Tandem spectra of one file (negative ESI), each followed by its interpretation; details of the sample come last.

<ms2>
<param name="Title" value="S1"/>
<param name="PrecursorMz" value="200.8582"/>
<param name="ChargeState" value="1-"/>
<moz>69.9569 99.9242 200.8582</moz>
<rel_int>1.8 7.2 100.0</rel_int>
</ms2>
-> Likely inorganic or metal-containing ion. This scan alone may not settle the call. Retention time: 17.7 min. Energy setting: 21.5.

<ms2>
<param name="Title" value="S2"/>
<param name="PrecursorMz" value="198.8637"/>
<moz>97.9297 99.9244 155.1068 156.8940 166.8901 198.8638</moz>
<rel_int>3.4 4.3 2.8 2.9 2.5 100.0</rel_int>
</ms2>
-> Likely inorganic or metal-containing ion. Retention time: 17.7 min. Energy setting: 21.5.

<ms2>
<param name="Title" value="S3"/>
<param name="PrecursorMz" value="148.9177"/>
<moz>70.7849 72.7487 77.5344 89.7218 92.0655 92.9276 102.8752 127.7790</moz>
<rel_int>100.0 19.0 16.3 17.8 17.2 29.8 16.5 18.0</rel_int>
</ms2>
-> Likely inorganic or metal-containing ion. This scan alone may not settle the call. Retention time: 17.7 min. Energy setting: 21.5.

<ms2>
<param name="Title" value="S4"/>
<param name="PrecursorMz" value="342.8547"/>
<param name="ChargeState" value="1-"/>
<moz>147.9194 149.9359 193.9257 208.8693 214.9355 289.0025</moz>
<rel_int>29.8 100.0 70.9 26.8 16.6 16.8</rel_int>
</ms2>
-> Likely inorganic or metal-containing ion. Retention time: 17.7 min. Energy setting: 21.5.

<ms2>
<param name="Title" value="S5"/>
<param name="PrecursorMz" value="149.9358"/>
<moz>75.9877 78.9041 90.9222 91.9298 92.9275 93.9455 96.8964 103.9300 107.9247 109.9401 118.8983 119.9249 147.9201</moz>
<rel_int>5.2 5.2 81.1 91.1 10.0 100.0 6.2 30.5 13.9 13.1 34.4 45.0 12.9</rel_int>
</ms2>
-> Likely inorganic or metal-containing ion. Retention time: 17.7 min. Energy setting: 21.5.

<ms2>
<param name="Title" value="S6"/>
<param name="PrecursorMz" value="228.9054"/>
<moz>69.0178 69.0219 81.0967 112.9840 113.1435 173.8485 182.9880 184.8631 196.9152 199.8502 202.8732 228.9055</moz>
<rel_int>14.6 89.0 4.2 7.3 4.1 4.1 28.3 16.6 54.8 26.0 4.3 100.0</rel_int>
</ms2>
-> Likely inorganic or metal-containing ion. This scan alone may not settle the call. Retention time: 17.8 min. Energy setting: 21.5.

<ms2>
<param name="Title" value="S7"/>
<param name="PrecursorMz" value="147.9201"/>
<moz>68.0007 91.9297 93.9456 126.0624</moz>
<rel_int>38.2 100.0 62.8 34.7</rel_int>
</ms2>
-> Likely inorganic or metal-containing ion. This scan alone may not settle the call. Retention time: 17.7 min. Energy setting: 21.5.

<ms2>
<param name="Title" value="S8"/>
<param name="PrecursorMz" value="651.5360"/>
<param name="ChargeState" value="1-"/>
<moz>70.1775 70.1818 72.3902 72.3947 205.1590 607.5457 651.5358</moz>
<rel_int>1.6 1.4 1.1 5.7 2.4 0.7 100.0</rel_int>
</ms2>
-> Ion C43H71O4-, likely [M-H]- of C43H72O4; structure open. Retention time: 17.7 min. Energy setting: 21.5.

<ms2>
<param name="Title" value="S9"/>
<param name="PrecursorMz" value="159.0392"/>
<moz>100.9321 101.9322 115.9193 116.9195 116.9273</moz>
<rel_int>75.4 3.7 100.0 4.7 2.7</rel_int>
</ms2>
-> Likely inorganic or metal-containing ion. The spectrum may be mixed. Retention time: 17.8 min. Energy setting: 21.5.

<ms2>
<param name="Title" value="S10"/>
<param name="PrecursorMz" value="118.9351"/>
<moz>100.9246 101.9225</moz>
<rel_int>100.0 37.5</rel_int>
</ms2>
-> Likely inorganic or metal-containing ion. This scan alone may not settle the call. The spectrum may be mixed. Retention time: 17.7 min. Energy setting: 21.5.

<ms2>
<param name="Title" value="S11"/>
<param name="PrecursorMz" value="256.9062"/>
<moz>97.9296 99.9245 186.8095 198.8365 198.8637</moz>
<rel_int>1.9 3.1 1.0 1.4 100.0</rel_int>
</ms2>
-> Likely inorganic or metal-containing ion. This scan alone may not settle the call. Retention time: 17.7 min. Energy setting: 21.5.

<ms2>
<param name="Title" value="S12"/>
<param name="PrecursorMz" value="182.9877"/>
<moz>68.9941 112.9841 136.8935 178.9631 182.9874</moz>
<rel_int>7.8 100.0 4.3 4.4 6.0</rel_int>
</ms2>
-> Likely inorganic or metal-containing ion. Retention time: 17.7 min. Energy setting: 21.5.

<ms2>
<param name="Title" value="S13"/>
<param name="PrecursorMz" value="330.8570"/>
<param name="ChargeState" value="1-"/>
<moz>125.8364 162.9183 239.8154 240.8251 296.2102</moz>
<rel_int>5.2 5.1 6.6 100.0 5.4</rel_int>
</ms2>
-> Likely inorganic or metal-containing ion. Retention time: 17.7 min. Energy setting: 21.5.

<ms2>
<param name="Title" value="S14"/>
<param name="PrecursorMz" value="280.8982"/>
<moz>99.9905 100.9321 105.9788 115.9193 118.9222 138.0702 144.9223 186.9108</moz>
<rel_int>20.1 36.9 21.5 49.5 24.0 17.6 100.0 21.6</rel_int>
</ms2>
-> Likely inorganic or metal-containing ion. Retention time: 17.7 min. Energy setting: 21.5.

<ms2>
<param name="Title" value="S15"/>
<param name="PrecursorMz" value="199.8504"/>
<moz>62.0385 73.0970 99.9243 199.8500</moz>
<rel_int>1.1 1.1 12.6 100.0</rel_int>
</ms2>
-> Likely inorganic or metal-containing ion. This scan alone may not settle the call. Retention time: 17.7 min. Energy setting: 21.5.

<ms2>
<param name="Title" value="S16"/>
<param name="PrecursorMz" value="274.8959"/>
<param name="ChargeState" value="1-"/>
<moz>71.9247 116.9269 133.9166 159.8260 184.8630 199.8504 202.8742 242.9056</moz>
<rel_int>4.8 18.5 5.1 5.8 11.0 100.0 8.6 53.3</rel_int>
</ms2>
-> Likely inorganic or metal-containing ion. Retention time: 17.8 min. Energy setting: 21.5.

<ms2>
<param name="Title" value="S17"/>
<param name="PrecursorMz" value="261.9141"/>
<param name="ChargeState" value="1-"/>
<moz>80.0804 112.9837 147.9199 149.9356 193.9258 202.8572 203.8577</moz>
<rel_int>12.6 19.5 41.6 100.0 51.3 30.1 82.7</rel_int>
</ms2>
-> Likely inorganic or metal-containing ion. Retention time: 17.8 min. Energy setting: 21.5.

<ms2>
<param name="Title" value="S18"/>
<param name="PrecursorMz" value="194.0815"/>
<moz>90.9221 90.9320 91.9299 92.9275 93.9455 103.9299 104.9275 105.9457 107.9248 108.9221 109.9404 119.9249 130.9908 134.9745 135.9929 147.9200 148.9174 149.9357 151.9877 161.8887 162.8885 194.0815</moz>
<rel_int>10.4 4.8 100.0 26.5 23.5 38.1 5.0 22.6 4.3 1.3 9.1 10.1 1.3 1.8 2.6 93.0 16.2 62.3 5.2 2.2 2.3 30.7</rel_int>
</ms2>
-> Likely inorganic or metal-containing ion. The spectrum may be mixed. Retention time: 17.7 min. Energy setting: 21.5.

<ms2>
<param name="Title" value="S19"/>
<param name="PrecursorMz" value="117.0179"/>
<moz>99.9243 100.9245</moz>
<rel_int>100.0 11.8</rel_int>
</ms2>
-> Likely inorganic or metal-containing ion. This scan alone may not settle the call. The spectrum may be mixed. Retention time: 17.7 min. Energy setting: 21.5.

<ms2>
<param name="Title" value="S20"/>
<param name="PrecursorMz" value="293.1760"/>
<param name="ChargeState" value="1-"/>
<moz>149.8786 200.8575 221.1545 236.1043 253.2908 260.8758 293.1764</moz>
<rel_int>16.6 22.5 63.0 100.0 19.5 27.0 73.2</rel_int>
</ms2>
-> Ion C17H25O4-, likely [M-H]- of C17H26O4; structure open. This scan alone may not settle the call. Retention time: 17.7 min. Energy setting: 21.5.
Peaks:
  221.1545 C14H21O2- (C3H4O2 lost)
  236.1043 C13H16O4-•
  293.1764 C17H25O4- precursor

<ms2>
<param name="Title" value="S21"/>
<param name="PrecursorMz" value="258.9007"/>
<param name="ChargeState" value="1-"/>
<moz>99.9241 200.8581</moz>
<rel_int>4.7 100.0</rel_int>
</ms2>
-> Likely inorganic or metal-containing ion. This scan alone may not settle the call. Retention time: 17.7 min. Energy setting: 21.5.

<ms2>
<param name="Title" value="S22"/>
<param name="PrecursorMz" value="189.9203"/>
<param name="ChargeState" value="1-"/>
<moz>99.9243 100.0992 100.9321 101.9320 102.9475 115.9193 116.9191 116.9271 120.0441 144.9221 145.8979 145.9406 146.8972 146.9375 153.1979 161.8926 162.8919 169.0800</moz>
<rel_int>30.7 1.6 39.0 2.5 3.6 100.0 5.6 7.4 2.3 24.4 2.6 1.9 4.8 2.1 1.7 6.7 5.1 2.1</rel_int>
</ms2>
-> Likely inorganic or metal-containing ion. Retention time: 17.6 min. Energy setting: 21.5.

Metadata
Sample origin: Solanum lycopersicum
Acquired on: Thermo Q Exactive Plus Orbitrap
Sample: extract: isopropanol/chloroform/methanol lipid extraction; method: C30 reversed phase, negative mode; strain: Moneymaker; material: roots; treatment: control (no waterlogging); chromatography: Reversed phase; Thermo Accucore C30 (150 x 2.1mm,2.6um)
Study: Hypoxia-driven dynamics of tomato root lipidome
